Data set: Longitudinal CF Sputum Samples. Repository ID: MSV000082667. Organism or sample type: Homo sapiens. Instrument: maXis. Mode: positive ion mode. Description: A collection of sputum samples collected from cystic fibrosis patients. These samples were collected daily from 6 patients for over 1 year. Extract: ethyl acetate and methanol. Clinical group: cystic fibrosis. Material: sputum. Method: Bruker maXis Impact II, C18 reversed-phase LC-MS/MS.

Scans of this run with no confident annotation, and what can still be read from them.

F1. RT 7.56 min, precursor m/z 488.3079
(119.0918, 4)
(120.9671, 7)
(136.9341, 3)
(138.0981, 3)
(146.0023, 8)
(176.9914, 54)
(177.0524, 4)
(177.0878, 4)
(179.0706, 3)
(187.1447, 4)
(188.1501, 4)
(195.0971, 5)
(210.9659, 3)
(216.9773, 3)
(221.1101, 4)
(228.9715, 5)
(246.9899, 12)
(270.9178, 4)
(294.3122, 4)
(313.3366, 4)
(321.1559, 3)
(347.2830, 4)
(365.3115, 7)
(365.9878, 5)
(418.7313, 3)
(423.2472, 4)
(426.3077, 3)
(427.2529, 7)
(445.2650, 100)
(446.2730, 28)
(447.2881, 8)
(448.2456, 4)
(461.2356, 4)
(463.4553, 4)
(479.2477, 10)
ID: Tentatively the lipid LPE O-18:1 (C23H48NO6P, [M+Na]+). Confidence 0.66.
Assigned peaks: 445.2650: C21H43NaO6P+; 427.2529: C21H41NaO5P+; 294.3122: C20H40N+; 195.0971: C9H16NaO3+; 176.9914: C3H7NaO5P+; 120.9671: C2H2O4P+

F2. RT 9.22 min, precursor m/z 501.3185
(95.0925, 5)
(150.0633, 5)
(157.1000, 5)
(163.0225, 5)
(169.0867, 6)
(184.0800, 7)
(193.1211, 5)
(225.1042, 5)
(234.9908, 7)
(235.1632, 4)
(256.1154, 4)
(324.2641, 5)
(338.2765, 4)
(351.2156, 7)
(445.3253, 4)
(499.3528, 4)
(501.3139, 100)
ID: C28H46NaO6+; most likely C28H46O6 as [M+Na]+. No structure assigned. Another ion of the same compound would help confirm this. Confidence 0.79.
Assigned peaks: 501.3139: C28H46NaO6+ (precursor); 169.0867: C9H13O3+

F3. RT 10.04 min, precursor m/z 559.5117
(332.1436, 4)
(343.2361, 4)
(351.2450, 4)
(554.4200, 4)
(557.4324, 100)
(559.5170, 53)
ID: Best ion formula, uncertain: C34H68N2NaO2+. Another ion of the same compound would help confirm this. Some main peaks are unassigned, so the spectrum may be mixed.

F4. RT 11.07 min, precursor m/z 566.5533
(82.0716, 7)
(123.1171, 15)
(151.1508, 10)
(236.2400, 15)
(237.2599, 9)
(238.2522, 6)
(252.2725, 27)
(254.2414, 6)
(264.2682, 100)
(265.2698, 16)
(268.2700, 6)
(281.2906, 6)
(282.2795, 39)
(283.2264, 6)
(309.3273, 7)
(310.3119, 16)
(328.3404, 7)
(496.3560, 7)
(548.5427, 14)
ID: Tentatively the lipid Cer 36:1;O2 (C36H71NO3, [M+H]+). Confidence 0.55.
Assigned peaks: 548.5427: C36H70NO2+; 310.3119: C20H40NO+; 283.2264: C17H31O3+; 282.2795: C18H36NO+; 264.2682: C18H34N+; 238.2522: C16H32N+; 123.1171: C9H15+

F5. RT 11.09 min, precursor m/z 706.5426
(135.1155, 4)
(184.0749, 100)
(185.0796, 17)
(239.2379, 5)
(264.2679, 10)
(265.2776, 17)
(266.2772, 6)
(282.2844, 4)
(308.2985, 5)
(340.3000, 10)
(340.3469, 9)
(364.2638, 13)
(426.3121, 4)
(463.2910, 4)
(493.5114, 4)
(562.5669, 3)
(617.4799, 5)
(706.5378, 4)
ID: Tentatively the lipid PC 30:0 (C38H76NO8P, [M+H]+). A better scan would help confirm this. Confidence 0.64.
Assigned peaks: 706.5378: C38H77NO8P+ (precursor); 340.3000: C24H38N+; 264.2679: C18H34N+; 239.2379: C16H31O+

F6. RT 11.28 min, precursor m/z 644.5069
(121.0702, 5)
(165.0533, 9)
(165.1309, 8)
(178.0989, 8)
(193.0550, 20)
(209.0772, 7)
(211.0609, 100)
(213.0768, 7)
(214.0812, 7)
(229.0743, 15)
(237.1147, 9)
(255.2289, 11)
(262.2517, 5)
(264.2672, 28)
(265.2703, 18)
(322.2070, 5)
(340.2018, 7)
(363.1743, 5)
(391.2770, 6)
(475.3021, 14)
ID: Tentatively the lipid HexCer 30:1;O2 (C36H69NO8, [M+H]+). A better scan would help confirm this. Confidence 0.68.
Assigned peaks: 264.2672: C18H34N+; 262.2517: C18H32N+; 255.2289: C16H31O2+; 213.0768: C10H13O5+; 211.0609: C10H11O5+; 165.0533: C9H9O3+

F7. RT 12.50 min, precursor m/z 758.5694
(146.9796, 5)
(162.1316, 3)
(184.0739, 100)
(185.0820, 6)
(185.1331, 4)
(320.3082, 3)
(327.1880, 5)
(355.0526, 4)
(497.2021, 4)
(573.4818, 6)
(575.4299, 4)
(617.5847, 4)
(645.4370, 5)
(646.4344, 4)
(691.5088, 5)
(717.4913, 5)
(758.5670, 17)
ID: C42H81NO8P+; most likely C42H80NO8P as [M+H]+. No structure assigned. Confidence 0.75.
Assigned peaks: 758.5670: C42H81NO8P+ (precursor); 691.5088: C41H72O6P+; 573.4818: C37H65O4+; 185.1331: C14H17+; 185.0820: C9H13O4+

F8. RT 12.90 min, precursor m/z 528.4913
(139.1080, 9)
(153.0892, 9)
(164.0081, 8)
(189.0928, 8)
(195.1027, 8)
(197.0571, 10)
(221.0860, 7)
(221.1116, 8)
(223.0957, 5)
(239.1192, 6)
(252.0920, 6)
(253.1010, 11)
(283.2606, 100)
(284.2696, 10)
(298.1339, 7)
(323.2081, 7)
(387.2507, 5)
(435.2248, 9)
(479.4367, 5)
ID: Best ion formula, uncertain: C32H66NO4+. A better scan would help confirm this. Confidence 0.63.
Assigned peaks: 283.2606: C18H35O2+; 153.0892: C9H13O2+

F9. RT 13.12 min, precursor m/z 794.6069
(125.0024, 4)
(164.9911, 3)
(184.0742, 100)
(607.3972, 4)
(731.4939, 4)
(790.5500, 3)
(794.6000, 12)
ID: Probably PC O-38:5, C46H84NO7P, as [M+H]+. Confidence 0.75.

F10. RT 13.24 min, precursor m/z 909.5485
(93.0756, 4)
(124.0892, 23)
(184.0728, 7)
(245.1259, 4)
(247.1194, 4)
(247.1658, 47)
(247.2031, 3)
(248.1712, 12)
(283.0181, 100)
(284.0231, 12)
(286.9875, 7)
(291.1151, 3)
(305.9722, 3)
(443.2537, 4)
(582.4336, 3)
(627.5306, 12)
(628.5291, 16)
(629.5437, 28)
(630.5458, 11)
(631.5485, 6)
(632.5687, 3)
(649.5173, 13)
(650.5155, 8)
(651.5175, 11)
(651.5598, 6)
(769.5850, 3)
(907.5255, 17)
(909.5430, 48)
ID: Tentatively the lipid PI 38:4 (C47H83O13P, [M+Na]+). Confidence 0.58.

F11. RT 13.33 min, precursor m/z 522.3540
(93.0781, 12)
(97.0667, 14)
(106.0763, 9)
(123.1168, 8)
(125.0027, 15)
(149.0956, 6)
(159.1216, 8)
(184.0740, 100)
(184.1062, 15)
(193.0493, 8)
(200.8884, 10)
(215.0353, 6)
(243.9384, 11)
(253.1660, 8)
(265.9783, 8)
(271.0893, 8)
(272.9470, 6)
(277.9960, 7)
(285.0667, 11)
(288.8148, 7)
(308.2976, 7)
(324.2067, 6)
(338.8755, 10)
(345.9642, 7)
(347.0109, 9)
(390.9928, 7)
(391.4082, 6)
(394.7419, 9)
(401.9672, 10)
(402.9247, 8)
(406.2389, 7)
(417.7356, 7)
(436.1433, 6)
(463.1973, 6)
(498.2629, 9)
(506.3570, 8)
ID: Best ion formula, uncertain: C26H53NO7P+. Confidence 0.61.
Assigned peaks: 406.2389: C19H37NO6P+; 308.2976: C20H38NO+; 193.0493: C10H9O4+; 149.0956: C10H13O+; 123.1168: C9H15+
